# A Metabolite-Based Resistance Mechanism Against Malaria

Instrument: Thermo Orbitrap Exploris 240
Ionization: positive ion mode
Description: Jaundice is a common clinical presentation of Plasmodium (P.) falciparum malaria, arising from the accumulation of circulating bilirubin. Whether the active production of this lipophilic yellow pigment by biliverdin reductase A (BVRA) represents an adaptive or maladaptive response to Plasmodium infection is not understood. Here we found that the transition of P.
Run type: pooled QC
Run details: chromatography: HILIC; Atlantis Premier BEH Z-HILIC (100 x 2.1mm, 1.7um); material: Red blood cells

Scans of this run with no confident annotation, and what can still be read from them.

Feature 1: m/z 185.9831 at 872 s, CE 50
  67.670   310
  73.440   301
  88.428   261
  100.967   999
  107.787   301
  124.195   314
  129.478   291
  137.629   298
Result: Likely inorganic or metal-containing ion. A better scan would help confirm this. Confidence 0.78.

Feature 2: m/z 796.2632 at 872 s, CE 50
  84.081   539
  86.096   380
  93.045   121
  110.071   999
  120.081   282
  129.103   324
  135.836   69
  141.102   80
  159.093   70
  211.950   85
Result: By mass alone: 141.102 C7H13N2O+, 129.103 C6H13N2O+, 120.081 C8H10N+, 110.071 C5H8N3+, 93.045 C5H5N2+, 86.096 C5H12N+, 84.081 C5H10N+. Commonly read as 120.081 (phenylalanine immonium), 110.071 (histidine immonium), 86.096 (leucine or isoleucine immonium), though other structures fit. The spectrum may be mixed.

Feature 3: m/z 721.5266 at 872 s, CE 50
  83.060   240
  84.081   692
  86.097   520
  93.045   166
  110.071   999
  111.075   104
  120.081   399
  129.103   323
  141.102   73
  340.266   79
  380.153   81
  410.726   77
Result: By mass alone: 141.102 C7H13N2O+, 129.103 C6H13N2O+, 120.081 C8H10N+, 110.071 C5H8N3+, 93.045 C5H5N2+, 86.097 C5H12N+, 84.081 C5H10N+, 83.060 C4H7N2+. Commonly read as 120.081 (phenylalanine immonium), 110.071 (histidine immonium), 86.097 (leucine or isoleucine immonium), though other structures fit. The spectrum may be mixed.

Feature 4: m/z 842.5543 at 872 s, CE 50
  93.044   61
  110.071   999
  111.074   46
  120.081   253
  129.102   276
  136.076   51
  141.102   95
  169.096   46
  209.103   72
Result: By mass alone: 141.102 C7H13N2O+, 136.076 C8H10NO+, 129.102 C6H13N2O+, 120.081 C8H10N+, 110.071 C5H8N3+, 93.044 C5H5N2+. Commonly read as 120.081 (phenylalanine immonium), 110.071 (histidine immonium), though other structures fit. The spectrum may be mixed.

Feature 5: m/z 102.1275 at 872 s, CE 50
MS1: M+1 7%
  58.065   81 <C3H8N+ loss of C3H8>
  74.097   157 <C4H12N+ loss of C2H4>
  94.942   45
  102.128   999 <precursor>
Result: Ion C6H16N+, likely [M+H]+ of C6H15N; structure open. Likely class: Organonitrogen compounds. Confidence 0.78.
Possible structures for C6H15N [M+H]+ (probability): Triethylamine, CCN(CC)CC: 0.41 | hexylamine, CCCCCCN: 0.18 | none of these: 0.41

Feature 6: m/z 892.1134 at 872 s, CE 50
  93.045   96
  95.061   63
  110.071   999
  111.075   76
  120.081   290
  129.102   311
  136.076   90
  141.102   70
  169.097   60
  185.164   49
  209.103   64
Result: By mass alone: 169.097 C8H13N2O2+, 141.102 C7H13N2O+, 129.102 C6H13N2O+, 120.081 C8H10N+, 110.071 C5H8N3+, 95.061 C5H7N2+, 93.045 C5H5N2+. Commonly read as 120.081 (phenylalanine immonium), 110.071 (histidine immonium), though other structures fit. The spectrum may be mixed.

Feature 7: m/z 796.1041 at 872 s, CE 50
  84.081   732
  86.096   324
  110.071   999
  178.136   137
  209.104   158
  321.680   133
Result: By mass alone: 110.071 C5H8N3+, 86.096 C5H12N+, 84.081 C5H10N+. Commonly read as 110.071 (histidine immonium), 86.096 (leucine or isoleucine immonium), 84.081 (lysine or pipecolate immonium), though other structures fit. The spectrum may be mixed.

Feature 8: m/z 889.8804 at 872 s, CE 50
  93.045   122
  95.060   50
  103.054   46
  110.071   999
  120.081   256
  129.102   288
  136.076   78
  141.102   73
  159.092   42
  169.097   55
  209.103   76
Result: By mass alone: 169.097 C8H13N2O2+, 141.102 C7H13N2O+, 136.076 C8H10NO+, 129.102 C6H13N2O+, 120.081 C8H10N+, 110.071 C5H8N3+, 95.060 C5H7N2+, 93.045 C5H5N2+. Commonly read as 120.081 (phenylalanine immonium), 110.071 (histidine immonium), though other structures fit. The spectrum may be mixed.

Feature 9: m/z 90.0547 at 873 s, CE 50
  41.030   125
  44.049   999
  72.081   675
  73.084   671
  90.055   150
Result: Ion C3H8NO2+, likely [M+H]+ of C3H7NO2; structure open.

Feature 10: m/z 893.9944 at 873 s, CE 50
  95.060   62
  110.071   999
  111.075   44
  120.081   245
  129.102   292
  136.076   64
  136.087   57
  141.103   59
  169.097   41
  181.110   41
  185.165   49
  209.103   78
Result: By mass alone: 136.076 C8H10NO+, 129.102 C6H13N2O+, 120.081 C8H10N+, 110.071 C5H8N3+, 95.060 C5H7N2+. Commonly read as 120.081 (phenylalanine immonium), 110.071 (histidine immonium), though other structures fit. The spectrum may be mixed.

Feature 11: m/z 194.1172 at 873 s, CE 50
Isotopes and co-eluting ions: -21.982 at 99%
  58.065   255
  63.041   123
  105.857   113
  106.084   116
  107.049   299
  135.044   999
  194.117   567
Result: Losses from the precursor: C3H9N to 135.044. By mass alone: 107.049 C7H7O+, 58.065 C3H8N+.

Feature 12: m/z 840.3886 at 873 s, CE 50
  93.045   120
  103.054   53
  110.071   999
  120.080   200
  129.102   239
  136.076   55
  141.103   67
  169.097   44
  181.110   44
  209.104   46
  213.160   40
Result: By mass alone: 136.076 C8H10NO+, 129.102 C6H13N2O+, 120.080 C8H10N+, 110.071 C5H8N3+, 103.054 C8H7+, 93.045 C5H5N2+. Commonly read as 120.080 (phenylalanine immonium), 110.071 (histidine immonium), though other structures fit. The spectrum may be mixed.

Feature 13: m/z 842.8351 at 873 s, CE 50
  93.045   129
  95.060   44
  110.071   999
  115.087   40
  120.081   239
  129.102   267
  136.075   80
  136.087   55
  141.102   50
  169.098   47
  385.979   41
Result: By mass alone: 136.087 C7H10N3+, 136.075 C8H10NO+, 129.102 C6H13N2O+, 120.081 C8H10N+, 110.071 C5H8N3+, 93.045 C5H5N2+. Commonly read as 120.081 (phenylalanine immonium), 110.071 (histidine immonium), though other structures fit. The spectrum may be mixed.

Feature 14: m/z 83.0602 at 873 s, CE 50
  42.034   999 <C2H4N+ loss of C2H3N>
  83.060   195 <precursor>
Result: Ion formula C4H7N2+; adduct and structure open. A better scan would help confirm this. Confidence 0.98.

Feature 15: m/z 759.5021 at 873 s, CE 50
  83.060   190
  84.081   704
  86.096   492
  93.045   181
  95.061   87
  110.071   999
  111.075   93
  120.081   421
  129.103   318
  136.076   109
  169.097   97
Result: By mass alone: 169.097 C8H13N2O2+, 136.076 C8H10NO+, 120.081 C8H10N+, 110.071 C5H8N3+, 93.045 C5H5N2+, 86.096 C5H12N+, 84.081 C5H10N+, 83.060 C4H7N2+. Commonly read as 120.081 (phenylalanine immonium), 110.071 (histidine immonium), 86.096 (leucine or isoleucine immonium), though other structures fit. The spectrum may be mixed.
